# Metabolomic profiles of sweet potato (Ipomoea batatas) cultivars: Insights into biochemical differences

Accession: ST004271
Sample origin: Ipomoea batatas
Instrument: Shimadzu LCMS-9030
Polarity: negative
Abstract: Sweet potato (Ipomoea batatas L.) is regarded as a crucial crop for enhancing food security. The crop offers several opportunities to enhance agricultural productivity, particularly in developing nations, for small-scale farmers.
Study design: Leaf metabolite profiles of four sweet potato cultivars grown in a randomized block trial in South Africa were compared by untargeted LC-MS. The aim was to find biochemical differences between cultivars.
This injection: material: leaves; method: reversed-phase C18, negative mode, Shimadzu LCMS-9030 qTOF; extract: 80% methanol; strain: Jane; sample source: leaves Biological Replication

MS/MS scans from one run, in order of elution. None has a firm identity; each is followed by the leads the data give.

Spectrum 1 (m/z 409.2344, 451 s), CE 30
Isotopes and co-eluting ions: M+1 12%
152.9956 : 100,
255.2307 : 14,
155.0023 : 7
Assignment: Tentatively the lipid LPA 16:0 (C19H39O7P, [M-H]-). A better scan would help confirm this. Estimated probability 0.67.
Assigned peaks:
152.9956 = C3H6O5P-

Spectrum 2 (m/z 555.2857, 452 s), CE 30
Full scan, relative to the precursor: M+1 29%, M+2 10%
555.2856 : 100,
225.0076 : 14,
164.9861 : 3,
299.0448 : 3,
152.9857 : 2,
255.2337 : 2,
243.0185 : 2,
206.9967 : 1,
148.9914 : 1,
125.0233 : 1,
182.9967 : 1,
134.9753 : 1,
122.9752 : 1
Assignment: [M-H]- of C25H48O11S; a weak lead is CCCCCCCCCCCCCCCC(=O)OC(CO)COC1OC(CS(=O)(=O)O)C(O)C(O)C1O or something close to it. Class: Glycerolipids. Estimated probability 0.51.
Assigned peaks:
555.2856 = precursor
299.0448 = C9H15O9S-
255.2337 = C16H31O2-
243.0185 = C6H11O8S-
225.0076 = C6H9O7S-
206.9967 = C6H7O6S-
182.9967 = C4H7O6S-
164.9861 = C4H5O5S-
152.9857 = C3H5O5S-
148.9914 = C4H5O4S-
134.9753 = C3H3O4S-
125.0233 = C6H5O3-

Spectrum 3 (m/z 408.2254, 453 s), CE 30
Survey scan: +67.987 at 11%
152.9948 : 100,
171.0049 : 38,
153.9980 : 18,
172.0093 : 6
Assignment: Likely the lipid LPA 16:1 (C19H37O7P, [M-H]-). The selected precursor is its M+1 isotope peak. Estimated probability 0.78.

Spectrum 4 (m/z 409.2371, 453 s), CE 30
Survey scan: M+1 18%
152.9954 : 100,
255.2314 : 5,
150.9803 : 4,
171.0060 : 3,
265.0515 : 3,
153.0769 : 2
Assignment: Likely the lipid LPA 16:0 (C19H39O7P, [M-H]-). Estimated probability 0.80.
Assigned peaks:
255.2314 = C16H31O2- (C3H7O5P lost)
152.9954 = C3H6O5P-
150.9803 = C3H4O5P-

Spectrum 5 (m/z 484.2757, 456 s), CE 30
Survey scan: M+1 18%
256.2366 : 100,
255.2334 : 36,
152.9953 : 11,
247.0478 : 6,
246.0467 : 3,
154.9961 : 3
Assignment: The ion is C22H44O9P-. The selected precursor is its M+1 isotope peak.

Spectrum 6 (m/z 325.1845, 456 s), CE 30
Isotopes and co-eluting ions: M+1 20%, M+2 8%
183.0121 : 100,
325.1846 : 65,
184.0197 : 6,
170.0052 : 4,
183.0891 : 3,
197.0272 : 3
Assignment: [M-H]- of C18H30O3S; a weak lead is 4-dodecan-6-ylbenzenesulfonic acid, CCCCCCC(CCCCC)c1ccc(S(=O)(=O)O)cc1 or something close to it. Class: Benzene and substituted derivatives. Estimated probability 0.52.
Structure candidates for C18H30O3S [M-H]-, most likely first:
0.30 4-dodecan-3-ylbenzenesulfonic acid, CCCCCCCCCC(CC)c1ccc(S(=O)(=O)O)cc1
0.09 4-dodecan-2-ylbenzenesulfonic acid, CCCCCCCCCCC(C)c1ccc(S(=O)(=O)O)cc1
0.03 4-dodecan-6-ylbenzenesulfonic acid, CCCCCCC(CCCCC)c1ccc(S(=O)(=O)O)cc1
0.03 4-(4,6,8-trimethylnonan-3-yl)benzenesulfonic acid, CCC(c1ccc(S(=O)(=O)O)cc1)C(C)CC(C)CC(C)C
0.55 other
Assigned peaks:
325.1846 = precursor
183.0121 = C8H7O3S- (C10H22 lost)

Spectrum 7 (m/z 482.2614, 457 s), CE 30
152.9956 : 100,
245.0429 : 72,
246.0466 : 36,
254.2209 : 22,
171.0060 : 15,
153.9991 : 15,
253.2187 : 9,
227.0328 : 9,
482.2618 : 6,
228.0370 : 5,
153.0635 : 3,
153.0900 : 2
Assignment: Likely the lipid LPG 16:1 (C22H43O9P, [M-H]-). The selected precursor is its M+1 isotope peak. Estimated probability 0.85.

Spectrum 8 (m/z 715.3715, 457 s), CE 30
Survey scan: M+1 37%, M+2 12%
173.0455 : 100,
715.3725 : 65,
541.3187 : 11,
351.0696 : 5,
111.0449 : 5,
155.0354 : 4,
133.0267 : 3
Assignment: Candidate ion formulas, none certain: C39H55O12- (92% of fragment height). Top candidate: [M-H]- of C39H56O12. Assuming C39H55O12-: assigned ions: 541.3187 C32H45O7-, 351.0696 C16H15O9-, 173.0455 C7H9O5-, 155.0354 C7H7O4-, 111.0449 C6H7O2-.

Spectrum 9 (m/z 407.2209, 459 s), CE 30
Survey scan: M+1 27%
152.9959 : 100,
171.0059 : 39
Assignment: Likely the lipid LPA 16:1 (C19H37O7P, [M-H]-). Estimated probability 0.83.
Assigned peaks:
171.0059 = C3H8O6P-
152.9959 = C3H6O5P-

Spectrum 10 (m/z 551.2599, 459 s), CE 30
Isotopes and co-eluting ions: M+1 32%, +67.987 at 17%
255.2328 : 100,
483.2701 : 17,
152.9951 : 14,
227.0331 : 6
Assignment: Likely the lipid LPG 16:0 (C22H45O9P, [M-H+HCOONa]-). This ion alone may not settle the call. Estimated probability 0.76.
Assigned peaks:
255.2328 = C16H31O2-

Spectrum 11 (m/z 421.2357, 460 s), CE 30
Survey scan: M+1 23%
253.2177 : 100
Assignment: Likely formula C20H39O7P ([M-H]-, ion C20H38O7P-). Class: Glycerophospholipids. A better scan would help confirm this. Estimated probability 0.90.
Structure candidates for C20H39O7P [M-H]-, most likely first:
0.16 CCCCCCC=CCCCCCCCC(=O)OCC(O)COP(=O)(O)OC (in silico)
0.03 CCCCCCC=CCCCCCCCC(=O)OC(CO)COP(=O)(O)OC (in silico)
0.81 other
Assigned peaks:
253.2177 = C16H29O2- (C4H9O5P lost)

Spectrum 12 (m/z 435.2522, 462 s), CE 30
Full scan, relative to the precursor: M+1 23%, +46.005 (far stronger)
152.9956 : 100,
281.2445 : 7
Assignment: Likely formula C21H41O7P ([M-H]-, ion C21H40O7P-). Class: Glycerophospholipids. Estimated probability 0.98.
Assigned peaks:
152.9956 = C3H6O5P-

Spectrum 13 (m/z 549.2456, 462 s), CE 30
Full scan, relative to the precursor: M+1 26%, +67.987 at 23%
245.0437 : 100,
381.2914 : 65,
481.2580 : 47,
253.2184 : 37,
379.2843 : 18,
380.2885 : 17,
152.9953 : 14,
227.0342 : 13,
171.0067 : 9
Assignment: Tentatively the lipid LPG 16:1 (C22H43O9P, [M-H+HCOONa]-). This ion alone may not settle the call. Estimated probability 0.78.
Assigned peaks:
481.2580 = C22H42O9P- (CHNaO2 lost)
379.2843 = C21H40NaO4- (C2H3O7P lost)
253.2184 = C16H29O2-
227.0342 = C13H7O4-

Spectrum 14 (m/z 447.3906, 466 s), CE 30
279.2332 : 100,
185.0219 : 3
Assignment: Likely multiply charged ion. This ion alone may not settle the call. Estimated probability 0.90. The spectrum may be mixed.

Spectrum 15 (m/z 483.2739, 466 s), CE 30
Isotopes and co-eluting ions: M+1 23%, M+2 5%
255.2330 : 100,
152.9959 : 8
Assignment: Tentatively the lipid LPG 16:0 (C22H45O9P, [M-H]-). Estimated probability 0.65.
Assigned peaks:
255.2330 = C16H31O2-
152.9959 = C3H6O5P-
